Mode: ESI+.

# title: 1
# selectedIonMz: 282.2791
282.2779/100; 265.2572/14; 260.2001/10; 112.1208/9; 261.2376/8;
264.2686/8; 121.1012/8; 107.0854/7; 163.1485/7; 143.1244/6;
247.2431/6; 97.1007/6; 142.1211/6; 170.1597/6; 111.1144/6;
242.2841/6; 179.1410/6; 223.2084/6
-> Ion C18H36NO+, likely [M+H]+ of C18H35NO; structure open. Retention time: 433 s.

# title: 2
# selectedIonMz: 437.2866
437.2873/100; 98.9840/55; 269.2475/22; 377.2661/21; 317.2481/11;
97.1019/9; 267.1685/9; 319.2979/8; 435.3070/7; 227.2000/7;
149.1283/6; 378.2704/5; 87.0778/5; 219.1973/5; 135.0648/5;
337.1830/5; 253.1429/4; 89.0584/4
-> Best ion formula, uncertain: C25H41O6+. A better scan would help confirm this. Retention time: 436 s.
Peak formulas, by exact mass: 437.2873: C25H41O6+ (precursor); 377.2661: C23H37O4+; 319.2979: C22H39O+; 317.2481: C21H33O2+; 269.2475: C17H33O2+; 253.1429: C14H21O4+; 227.2000: C14H27O2+; 135.0648: C5H11O4+; 97.1019: C7H13+

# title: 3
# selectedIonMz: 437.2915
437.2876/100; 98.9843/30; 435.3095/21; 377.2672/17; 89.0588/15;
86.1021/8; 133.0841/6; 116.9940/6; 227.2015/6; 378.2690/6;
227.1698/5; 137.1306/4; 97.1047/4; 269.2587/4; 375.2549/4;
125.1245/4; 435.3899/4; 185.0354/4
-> Best ion formula, uncertain: C25H41O6+. A better scan would help confirm this. Retention time: 437 s.

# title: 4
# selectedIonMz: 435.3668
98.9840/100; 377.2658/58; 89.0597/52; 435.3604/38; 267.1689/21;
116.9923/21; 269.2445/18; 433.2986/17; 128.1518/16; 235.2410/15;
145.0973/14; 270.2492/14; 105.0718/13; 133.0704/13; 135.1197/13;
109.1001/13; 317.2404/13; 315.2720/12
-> Ion formula C24H51O6+; adduct and structure open. A better scan would help confirm this. Much of the strong signal is not assigned to this ion. Retention time: 438 s.

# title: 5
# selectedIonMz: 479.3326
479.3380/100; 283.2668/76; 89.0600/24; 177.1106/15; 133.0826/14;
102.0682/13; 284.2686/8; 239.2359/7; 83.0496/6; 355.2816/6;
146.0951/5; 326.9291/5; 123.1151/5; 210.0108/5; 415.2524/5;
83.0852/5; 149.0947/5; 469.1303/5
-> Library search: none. Formula: undetermined. Small ions: 89.0600 C4H9O2+, 83.0852 C6H11+, 83.0496 C5H7O+. Often a marker: 89.0600 (polyethylene glycol unit); isomers are possible. Retention time: 438 s.

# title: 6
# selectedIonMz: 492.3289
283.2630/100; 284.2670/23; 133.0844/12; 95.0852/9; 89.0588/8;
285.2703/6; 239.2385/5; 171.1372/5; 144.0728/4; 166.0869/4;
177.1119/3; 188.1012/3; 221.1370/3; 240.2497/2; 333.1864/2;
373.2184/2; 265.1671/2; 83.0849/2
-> Best ion formula, uncertain: C28H46NO6+. A better scan would help confirm this. Retention time: 439 s.
Peak formulas, by exact mass: 283.2630: C18H35O2+; 171.1372: C10H19O2+; 95.0852: C7H11+

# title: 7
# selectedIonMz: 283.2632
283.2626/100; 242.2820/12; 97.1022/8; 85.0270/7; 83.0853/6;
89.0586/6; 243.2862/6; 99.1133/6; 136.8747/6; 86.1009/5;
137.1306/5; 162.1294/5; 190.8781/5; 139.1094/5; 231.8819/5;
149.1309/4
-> Ion formula C18H35O2+; adduct and structure open. A better scan would help confirm this. Retention time: 441 s.

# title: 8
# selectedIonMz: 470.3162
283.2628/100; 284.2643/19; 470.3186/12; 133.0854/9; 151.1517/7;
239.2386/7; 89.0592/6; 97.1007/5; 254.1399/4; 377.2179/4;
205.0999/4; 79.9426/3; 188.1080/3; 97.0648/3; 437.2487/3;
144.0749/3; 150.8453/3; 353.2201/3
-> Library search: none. Formula: undetermined. Small ions: 97.1007 C7H13+, 89.0592 C4H9O2+. Retention time: 442 s.

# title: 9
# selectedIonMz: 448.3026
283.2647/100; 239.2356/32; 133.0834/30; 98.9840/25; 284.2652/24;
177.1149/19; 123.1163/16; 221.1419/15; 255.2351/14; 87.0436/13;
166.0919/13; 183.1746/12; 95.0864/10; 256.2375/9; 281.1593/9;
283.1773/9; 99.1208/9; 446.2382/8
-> Best ion formula, uncertain: C26H42NO5+. A better scan would help confirm this. Retention time: 443 s.

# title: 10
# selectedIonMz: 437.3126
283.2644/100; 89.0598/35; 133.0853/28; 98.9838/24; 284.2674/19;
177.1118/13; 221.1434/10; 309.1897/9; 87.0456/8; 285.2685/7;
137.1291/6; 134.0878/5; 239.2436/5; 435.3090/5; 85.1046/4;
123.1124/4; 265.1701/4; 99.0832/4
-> Best ion formula, uncertain: C22H45O8+. A better scan would help confirm this. Retention time: 443 s.
Peak formulas, by exact mass: 309.1897: C14H29O7+; 283.2644: C18H35O2+; 89.0598: C4H9O2+

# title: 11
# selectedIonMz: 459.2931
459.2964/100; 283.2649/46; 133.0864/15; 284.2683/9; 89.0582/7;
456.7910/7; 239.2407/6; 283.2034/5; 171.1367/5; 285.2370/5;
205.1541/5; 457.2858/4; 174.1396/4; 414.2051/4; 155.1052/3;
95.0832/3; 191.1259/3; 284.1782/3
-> Best ion formula, uncertain: C24H43O8+. A better scan would help confirm this. Retention time: 443 s.

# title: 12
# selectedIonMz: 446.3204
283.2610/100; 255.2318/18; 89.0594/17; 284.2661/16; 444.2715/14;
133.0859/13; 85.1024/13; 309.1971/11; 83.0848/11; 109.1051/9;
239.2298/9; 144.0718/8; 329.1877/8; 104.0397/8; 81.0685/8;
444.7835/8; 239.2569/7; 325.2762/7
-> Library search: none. Formula: undetermined. Small ions: 89.0594 C4H9O2+, 83.0848 C6H11+. Often a marker: 89.0594 (polyethylene glycol unit); isomers are possible. Retention time: 443 s.

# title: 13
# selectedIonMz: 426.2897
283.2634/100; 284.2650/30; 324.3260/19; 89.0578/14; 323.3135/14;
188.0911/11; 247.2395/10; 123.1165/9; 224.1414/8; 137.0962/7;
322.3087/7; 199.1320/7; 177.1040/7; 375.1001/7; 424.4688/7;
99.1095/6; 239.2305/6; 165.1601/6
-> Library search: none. Formula: undetermined. Small ions: 137.0962 C9H13O+, 123.1165 C9H15+. Retention time: 444 s.

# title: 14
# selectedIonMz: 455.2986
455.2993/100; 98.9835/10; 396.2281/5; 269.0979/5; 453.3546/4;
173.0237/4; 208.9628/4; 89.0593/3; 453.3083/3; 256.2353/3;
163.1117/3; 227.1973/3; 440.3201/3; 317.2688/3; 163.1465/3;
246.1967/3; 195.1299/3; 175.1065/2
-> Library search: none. Formula: undetermined. Small ions: 163.1117 C11H15O+, 89.0593 C4H9O2+. Often a marker: 89.0593 (polyethylene glycol unit); isomers are possible. Retention time: 446 s.

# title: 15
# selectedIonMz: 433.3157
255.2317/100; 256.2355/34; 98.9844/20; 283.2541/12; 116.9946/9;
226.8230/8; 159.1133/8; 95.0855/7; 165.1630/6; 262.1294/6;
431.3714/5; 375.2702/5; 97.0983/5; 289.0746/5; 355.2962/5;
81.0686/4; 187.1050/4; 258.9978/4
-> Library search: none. Formula: undetermined. Small ions: 165.1630 C12H21+, 95.0855 C7H11+. Retention time: 446 s.

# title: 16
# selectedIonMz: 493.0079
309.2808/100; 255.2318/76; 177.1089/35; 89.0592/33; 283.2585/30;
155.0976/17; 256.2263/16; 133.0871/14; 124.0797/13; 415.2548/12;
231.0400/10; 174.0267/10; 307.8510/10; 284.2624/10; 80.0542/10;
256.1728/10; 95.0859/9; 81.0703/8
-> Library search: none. Formula: undetermined. Small ions: 95.0859 C7H11+, 89.0592 C4H9O2+, 81.0703 C6H9+. Often a marker: 89.0592 (polyethylene glycol unit); isomers are possible. Retention time: 447 s.

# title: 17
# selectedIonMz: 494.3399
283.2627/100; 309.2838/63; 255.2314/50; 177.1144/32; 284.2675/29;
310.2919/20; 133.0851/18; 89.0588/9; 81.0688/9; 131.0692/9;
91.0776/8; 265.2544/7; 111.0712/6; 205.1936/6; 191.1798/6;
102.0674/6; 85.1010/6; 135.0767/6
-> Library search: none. Formula: undetermined. Small ions: 89.0588 C4H9O2+, 85.1010 C6H13+, 81.0688 C6H9+. Retention time: 447 s.

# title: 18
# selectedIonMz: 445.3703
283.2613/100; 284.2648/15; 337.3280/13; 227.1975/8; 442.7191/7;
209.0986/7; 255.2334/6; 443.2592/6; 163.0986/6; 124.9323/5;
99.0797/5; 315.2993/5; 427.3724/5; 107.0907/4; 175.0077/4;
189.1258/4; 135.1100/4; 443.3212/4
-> Best ion formula, uncertain: C29H49O3+. A better scan would help confirm this. Retention time: 448 s.
Peak formulas, by exact mass: 283.2613: C18H35O2+; 99.0797: C6H11O+

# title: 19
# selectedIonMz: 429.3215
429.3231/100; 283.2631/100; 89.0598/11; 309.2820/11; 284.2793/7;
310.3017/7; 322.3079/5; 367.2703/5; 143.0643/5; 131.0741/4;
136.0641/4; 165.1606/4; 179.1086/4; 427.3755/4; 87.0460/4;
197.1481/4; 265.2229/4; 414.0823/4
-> Best ion formula, uncertain: C24H45O6+. Retention time: 451 s.
Peak formulas, by exact mass: 429.3231: C24H45O6+ (precursor); 283.2631: C18H35O2+

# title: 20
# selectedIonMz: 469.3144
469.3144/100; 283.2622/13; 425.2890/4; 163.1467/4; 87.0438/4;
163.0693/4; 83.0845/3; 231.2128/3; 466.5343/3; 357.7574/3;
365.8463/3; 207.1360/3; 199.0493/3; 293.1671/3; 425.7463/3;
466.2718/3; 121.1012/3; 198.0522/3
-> Best ion formula, uncertain: C24H46NaO7+. This ion alone may not settle the call. Retention time: 451 s.

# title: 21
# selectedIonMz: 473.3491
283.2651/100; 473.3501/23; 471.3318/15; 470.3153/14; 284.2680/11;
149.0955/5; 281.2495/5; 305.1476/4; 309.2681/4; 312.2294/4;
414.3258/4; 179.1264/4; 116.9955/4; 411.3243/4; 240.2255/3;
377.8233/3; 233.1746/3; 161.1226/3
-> Best ion formula, uncertain: C26H49O7+. This ion alone may not settle the call. Retention time: 452 s.

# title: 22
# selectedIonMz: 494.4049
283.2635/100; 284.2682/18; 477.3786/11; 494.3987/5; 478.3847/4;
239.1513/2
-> Ion formula C26H56NO7+; adduct and structure open. Much of the strong signal is not assigned to this ion. Retention time: 453 s.

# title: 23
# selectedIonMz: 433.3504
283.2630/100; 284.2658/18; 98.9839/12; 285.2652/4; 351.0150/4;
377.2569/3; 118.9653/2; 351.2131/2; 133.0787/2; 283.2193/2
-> [M+H]+ of C24H48O6; a weak lead is 2-[2-[2-(2-hydroxyethoxy)ethoxy]ethoxy]ethyl hexadecanoate, CCCCCCCCCCCCCCCC(=O)OCCOCCOCCOCCO or something close to it. A better scan would help confirm this. Retention time: 453 s.
Peak formulas, by exact mass: 283.2630: C18H35O2+
Chance of each structure for C24H48O6 [M+H]+: 2-[2-[2-(2-hydroxyethoxy)ethoxy]ethoxy]ethyl hexadecanoate, CCCCCCCCCCCCCCCC(=O)OCCOCCOCCOCCO: 0.52; other: 0.48

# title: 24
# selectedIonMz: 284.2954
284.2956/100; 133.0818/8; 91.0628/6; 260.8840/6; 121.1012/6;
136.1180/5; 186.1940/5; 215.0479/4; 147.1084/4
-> Best ion formula, uncertain: C18H38NO+. Retention time: 458 s.

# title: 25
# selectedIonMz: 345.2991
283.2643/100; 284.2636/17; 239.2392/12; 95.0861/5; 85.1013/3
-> [M+H]+ of C20H40O4; a weak lead is 2-(2-hydroxyethoxy)ethyl hexadecanoate, CCCCCCCCCCCCCCCC(=O)OCCOCCO or something close to it. A better scan would help confirm this. Retention time: 459 s.
Peak formulas, by exact mass: 283.2643: C18H35O2+; 95.0861: C7H11+
Chance of each structure for C20H40O4 [M+H]+: 2-(2-hydroxyethoxy)ethyl hexadecanoate, CCCCCCCCCCCCCCCC(=O)OCCOCCO: 0.62; other: 0.38

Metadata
Source: Homo sapiens
Acquired on: maXis impact HD
Method: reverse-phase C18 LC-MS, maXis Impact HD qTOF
Material: stool (fecal swab)
Extract: 90% ethanol-water
Study: American Gut Phase 1 - Metabolomics
